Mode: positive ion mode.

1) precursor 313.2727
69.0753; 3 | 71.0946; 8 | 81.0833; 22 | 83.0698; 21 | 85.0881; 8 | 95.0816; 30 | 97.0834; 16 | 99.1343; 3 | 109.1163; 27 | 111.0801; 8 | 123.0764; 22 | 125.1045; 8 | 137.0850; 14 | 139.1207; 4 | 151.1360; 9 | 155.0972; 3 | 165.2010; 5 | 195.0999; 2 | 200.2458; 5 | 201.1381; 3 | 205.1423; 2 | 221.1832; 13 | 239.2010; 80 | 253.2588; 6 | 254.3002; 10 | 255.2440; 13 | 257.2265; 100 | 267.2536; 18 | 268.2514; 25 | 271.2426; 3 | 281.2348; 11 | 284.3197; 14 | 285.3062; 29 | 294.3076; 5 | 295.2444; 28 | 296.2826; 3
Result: Ion formula C19H37O3+; adduct and structure open. Much of the strong signal is not assigned to this ion. Eluted at 24.6 min.

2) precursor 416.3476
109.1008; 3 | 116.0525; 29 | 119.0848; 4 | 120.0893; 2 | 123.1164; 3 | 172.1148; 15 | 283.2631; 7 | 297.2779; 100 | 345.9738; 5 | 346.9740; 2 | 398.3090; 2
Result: Formula candidates: C22H46N3O4+ (score 0.10, explains 54%). Eluted at 23.6 min.

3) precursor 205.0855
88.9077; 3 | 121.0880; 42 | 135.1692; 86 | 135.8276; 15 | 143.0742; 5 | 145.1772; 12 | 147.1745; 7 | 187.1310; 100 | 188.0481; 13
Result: Ion formula C12H13O3+; adduct and structure open. A better scan would help confirm this. Much of the strong signal is not assigned to this ion. Eluted at 24.3 min.

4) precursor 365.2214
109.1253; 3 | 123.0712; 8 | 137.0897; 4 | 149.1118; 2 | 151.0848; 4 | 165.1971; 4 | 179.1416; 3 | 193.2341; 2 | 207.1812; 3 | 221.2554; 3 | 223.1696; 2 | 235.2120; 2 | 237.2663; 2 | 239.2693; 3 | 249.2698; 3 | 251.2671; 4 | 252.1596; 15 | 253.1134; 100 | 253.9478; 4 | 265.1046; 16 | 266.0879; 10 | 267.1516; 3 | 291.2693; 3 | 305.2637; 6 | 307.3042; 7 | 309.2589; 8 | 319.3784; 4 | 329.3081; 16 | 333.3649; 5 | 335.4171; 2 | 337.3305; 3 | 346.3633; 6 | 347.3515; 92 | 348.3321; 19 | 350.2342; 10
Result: Ion formula C23H29N2O2+; adduct and structure open. A better scan would help confirm this. Much of the strong signal is not assigned to this ion. Eluted at 24.5 min.

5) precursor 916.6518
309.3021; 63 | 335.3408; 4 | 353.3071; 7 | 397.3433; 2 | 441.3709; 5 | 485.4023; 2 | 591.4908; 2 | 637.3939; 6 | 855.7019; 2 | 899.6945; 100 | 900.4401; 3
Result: Tentative composition C46H94NO16+. A better scan would help confirm this. Much of the strong signal is not assigned to this ion. Eluted at 23.1 min.

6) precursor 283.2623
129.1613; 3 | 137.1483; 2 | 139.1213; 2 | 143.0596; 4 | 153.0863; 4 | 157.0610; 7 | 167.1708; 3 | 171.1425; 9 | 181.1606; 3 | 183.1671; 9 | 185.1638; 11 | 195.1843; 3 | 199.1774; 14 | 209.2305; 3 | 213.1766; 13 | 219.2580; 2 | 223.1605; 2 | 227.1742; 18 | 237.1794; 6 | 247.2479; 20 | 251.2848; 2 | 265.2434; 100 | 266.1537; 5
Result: Tentative composition C18H35O2+. Much of the strong signal is not assigned to this ion. Eluted at 23.5 min.

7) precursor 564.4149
340.2375; 2 | 396.3003; 12 (C25H38N3O+) | 424.2951; 38 (C26H38N3O2+) | 434.2795; 4 | 480.3578; 100 (C30H46N3O2+ (C5H8O lost)) | 490.3421; 3 | 508.3529; 43 (C31H46N3O3+ (C4H8 lost)) | 546.4052; 2 | 564.4149; 53 (C35H54N3O3+ precursor)
Result: Tentative composition C35H54N3O3+. Eluted at 23.7 min.

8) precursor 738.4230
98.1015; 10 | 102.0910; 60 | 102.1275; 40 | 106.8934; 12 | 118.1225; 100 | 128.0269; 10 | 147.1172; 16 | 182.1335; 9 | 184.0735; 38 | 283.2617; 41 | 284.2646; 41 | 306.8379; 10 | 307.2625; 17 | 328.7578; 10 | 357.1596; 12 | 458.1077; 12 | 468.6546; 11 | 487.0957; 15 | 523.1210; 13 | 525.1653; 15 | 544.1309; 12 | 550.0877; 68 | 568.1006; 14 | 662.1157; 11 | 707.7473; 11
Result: By mass alone: 147.1172 C11H15+, 118.1225 C6H16NO+, 102.1275 C6H16N+. Eluted at 23.1 min.

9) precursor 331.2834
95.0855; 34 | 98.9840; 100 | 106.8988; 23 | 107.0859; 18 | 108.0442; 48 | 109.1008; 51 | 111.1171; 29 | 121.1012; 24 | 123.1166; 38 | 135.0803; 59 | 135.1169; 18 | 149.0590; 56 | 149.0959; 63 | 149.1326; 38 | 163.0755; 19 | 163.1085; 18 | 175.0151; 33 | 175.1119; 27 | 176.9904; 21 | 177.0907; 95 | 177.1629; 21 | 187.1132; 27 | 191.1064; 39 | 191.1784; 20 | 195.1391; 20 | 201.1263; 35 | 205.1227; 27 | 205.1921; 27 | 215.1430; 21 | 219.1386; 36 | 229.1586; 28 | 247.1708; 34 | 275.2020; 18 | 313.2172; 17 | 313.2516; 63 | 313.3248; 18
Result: Tentative composition C19H39O4+. Eluted at 24.7 min.

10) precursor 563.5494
95.0854; 51 (C7H11+) | 97.0644; 15 (C6H9O+) | 97.1013; 28 (C7H13+) | 103.8547; 12 | 104.1069; 71 (C5H14NO+) | 106.8965; 17 | 109.1012; 41 (C8H13+) | 111.1169; 22 (C8H15+) | 121.1017; 23 (C9H13+) | 123.0408; 21 | 123.1161; 34 (C9H15+) | 137.1322; 15 (C10H17+) | 144.1012; 25 (C7H14NO2+) | 149.0587; 21 (C9H9O2+) | 149.1320; 26 (C11H17+) | 210.1822; 16 | 255.2068; 49 (C14H27N2O2+) | 256.2635; 19 (C16H34NO+) | 295.1931; 75 | 303.1275; 11 | 313.2043; 100 | 316.6593; 11 | 317.2360; 19 | 324.2572; 33 | 325.2032; 31 | 335.7818; 16 | 343.2168; 21 | 355.9537; 11 | 444.3533; 12 | 508.0755; 13
Result: Tentative composition C36H71N2O2+. The call may need more than this one scan. Eluted at 24.7 min.

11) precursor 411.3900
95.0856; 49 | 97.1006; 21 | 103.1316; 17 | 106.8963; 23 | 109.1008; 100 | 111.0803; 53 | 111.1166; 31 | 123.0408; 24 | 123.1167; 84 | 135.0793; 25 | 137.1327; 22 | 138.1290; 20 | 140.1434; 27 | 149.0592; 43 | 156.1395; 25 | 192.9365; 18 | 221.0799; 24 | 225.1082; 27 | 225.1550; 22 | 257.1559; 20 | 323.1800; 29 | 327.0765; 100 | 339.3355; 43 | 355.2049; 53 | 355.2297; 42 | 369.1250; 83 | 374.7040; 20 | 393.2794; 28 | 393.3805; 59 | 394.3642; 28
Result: Neutral losses: NH3 to 394.3642, H2O to 393.3805. By mass alone: 140.1434 C9H18N+, 137.1327 C10H17+, 123.1167 C9H15+, 111.1166 C8H15+, 109.1008 C8H13+, 97.1006 C7H13+, 95.0856 C7H11+. Eluted at 23.8 min.

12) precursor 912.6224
99.0439; 2 | 111.0437; 4 (C6H7O2+) | 125.0591; 2 | 133.0853; 6 (C6H13O3+) | 135.1161; 5 (C10H15+) | 153.1270; 3 | 155.0696; 3 | 171.1374; 100 (C10H19O2+) | 184.0724; 2 | 199.1685; 10 (C12H23O2+) | 227.1998; 97 (C14H27O2+) | 309.2779; 41 (C20H37O2+) | 340.0036; 22 | 825.5521; 2
Result: Tentative composition C46H90NO16+. Eluted at 24.2 min.

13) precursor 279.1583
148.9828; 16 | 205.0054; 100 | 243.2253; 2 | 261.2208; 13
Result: Ion formula C16H23O4+; adduct and structure open. A better scan would help confirm this. Much of the strong signal is not assigned to this ion. Eluted at 22.7 min.

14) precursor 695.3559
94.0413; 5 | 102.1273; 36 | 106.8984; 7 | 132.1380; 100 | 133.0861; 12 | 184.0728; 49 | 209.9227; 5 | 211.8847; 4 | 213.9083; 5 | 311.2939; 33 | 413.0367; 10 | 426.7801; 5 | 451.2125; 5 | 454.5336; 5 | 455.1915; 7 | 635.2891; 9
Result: By mass alone: 133.0861 C6H13O3+, 132.1380 C7H18NO+, 102.1273 C6H16N+. Eluted at 23.9 min.

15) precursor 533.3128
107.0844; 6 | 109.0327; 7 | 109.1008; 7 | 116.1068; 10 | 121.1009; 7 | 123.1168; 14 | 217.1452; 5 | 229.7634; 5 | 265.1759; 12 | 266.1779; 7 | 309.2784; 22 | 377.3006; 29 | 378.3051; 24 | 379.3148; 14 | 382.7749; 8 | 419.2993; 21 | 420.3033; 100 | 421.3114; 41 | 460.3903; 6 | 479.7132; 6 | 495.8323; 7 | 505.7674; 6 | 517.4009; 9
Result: By mass alone: 123.1168 C9H15+, 121.1009 C9H13+, 109.1008 C8H13+, 107.0844 C8H11+. Eluted at 23.5 min.

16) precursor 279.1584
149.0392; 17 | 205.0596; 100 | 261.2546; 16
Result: Ion formula C16H23O4+; adduct and structure open. A better scan would help confirm this. Much of the strong signal is not assigned to this ion. Eluted at 24.9 min.

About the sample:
Source: Homo sapiens
MS platform: LTQ Orbitrap Velos
Time: 48 h
Material: primary lung fibroblasts
Method: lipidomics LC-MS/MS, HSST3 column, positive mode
Treatment: icMERS-CoV infection
Title: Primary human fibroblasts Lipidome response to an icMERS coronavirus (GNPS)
